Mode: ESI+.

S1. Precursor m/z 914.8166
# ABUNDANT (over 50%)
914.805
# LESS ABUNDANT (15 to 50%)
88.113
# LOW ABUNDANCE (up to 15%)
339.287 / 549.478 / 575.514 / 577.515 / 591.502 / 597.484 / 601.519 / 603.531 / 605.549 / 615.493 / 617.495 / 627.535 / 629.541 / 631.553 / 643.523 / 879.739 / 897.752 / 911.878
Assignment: Tentative composition C58H108NO6+. This spectrum alone may not be enough to confirm it. Retention time: 10.1 min.

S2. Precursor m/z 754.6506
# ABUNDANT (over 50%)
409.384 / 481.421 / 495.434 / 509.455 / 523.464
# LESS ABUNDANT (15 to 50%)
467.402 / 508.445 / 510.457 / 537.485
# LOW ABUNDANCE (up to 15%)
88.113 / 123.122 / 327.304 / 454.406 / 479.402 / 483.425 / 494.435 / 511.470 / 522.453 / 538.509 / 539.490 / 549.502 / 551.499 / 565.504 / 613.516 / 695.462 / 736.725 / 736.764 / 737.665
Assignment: By mass alone: 88.113 C5H14N+. Retention time: 9.8 min.

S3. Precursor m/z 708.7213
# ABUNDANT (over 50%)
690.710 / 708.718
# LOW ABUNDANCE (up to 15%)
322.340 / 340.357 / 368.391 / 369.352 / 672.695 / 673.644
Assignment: Tentatively the lipid Cer 46:0;O2 (C46H93NO3, [M+H]+). A better scan would help confirm this. Retention time: 9.7 min.
Annotated peaks: 340.357 = C22H46NO+ | 369.352 = C27H45+ | 690.710 = C46H92NO2+ (H2O lost) | 708.718 = precursor

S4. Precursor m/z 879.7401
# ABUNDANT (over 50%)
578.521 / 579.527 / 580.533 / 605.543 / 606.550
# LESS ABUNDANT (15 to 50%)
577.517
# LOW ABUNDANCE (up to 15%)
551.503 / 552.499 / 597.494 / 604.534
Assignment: Composition C55H100NaO6+; not identified further. This ion alone may not settle the call. Retention time: 11.2 min.

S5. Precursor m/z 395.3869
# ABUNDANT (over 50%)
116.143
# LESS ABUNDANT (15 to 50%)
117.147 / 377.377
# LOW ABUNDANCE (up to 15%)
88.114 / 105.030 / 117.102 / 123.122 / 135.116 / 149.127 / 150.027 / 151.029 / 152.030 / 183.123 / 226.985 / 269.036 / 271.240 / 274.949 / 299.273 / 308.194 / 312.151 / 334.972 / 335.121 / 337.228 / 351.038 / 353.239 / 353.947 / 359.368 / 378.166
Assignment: Mass differences fit H2O to 377.377. By mass alone: 135.116 C10H15+, 117.102 C5H13N2O+, 116.143 C7H18N+. Retention time: 12.4 min.

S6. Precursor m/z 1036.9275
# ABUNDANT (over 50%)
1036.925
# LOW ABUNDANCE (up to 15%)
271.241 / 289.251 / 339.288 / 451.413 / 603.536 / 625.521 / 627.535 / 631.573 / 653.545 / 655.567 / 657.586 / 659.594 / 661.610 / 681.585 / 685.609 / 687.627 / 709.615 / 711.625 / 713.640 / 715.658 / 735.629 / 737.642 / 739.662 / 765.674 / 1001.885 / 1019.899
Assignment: Tentative composition C67H122NO6+. Retention time: 11.3 min.
Annotated peaks: 271.241 = C20H31+ | 289.251 = C20H33O+ | 339.288 = C21H39O3+ | 451.413 = C29H55O3+ | 603.536 = C39H71O4+ | 625.521 = C41H69O4+ | 627.535 = C41H71O4+ | 655.567 = C43H75O4+ | 659.594 = C43H79O4+ | 661.610 = C43H81O4+ | 681.585 = C45H77O4+ | 685.609 = C45H81O4+ | 687.627 = C45H83O4+ | 709.615 = C47H81O4+ | 711.625 = C47H83O4+ | 713.640 = C47H85O4+ | 715.658 = C47H87O4+ | 735.629 = C49H83O4+ | 737.642 = C49H85O4+ | 739.662 = C49H87O4+ | 765.674 = C51H89O4+ | 1001.885 = C67H117O5+ (H2O + NH3 lost) | 1019.899 = C67H119O6+ (NH3 lost) | 1036.925 = precursor

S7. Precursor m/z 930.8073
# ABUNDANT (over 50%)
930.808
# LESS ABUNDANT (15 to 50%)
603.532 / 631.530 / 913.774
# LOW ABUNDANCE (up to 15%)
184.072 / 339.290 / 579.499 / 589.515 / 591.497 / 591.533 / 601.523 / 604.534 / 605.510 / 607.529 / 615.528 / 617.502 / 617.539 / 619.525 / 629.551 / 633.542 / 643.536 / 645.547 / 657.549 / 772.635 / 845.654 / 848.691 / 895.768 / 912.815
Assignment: Tentative composition C58H108NO7+. Retention time: 9.7 min.
Annotated peaks: 339.290 = C21H39O3+ | 579.499 = C36H67O5+ | 589.515 = C38H69O4+ | 591.497 = C37H67O5+ | 591.533 = C38H71O4+ | 603.532 = C39H71O4+ | 605.510 = C38H69O5+ | 607.529 = C38H71O5+ | 617.539 = C39H71NO4+• | 629.551 = C41H73O4+ | 631.530 = C40H71O5+ | 633.542 = C40H73O5+ | 645.547 = C41H73O5+ | 657.549 = C42H73O5+ | 930.808 = precursor

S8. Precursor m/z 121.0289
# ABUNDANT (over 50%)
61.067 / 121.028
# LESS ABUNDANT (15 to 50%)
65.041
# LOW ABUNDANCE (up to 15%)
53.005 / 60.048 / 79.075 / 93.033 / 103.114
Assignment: Composition C7H5O2+; not identified further. Retention time: 12.0 min.

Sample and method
Source: Homo sapiens
Medium: delipidated serum DMEM
Method: positive mode QTOF lipidomics
Genotype: empty vector control
Material: cultured hepatoma cells
Time: 24 h
Treatment: oleic acid 200 uM
Strain: HuH-7 Lok
Study: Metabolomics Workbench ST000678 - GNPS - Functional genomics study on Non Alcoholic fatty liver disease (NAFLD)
